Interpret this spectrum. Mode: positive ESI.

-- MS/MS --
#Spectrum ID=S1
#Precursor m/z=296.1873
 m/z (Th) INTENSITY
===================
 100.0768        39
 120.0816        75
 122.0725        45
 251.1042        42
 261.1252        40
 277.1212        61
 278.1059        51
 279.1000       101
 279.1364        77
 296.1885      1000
Ion formula probably C16H26NO4+. This ion alone may not settle the call. RT 2.5 min.

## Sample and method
Source given for the study: environmental samples
Preparation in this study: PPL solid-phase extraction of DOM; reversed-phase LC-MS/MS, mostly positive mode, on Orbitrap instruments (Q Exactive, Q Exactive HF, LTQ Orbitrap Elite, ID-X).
Run details: extract: PPL solid-phase extraction; method: laboratory 12; material: algae extract 45% in marine DOM
Study: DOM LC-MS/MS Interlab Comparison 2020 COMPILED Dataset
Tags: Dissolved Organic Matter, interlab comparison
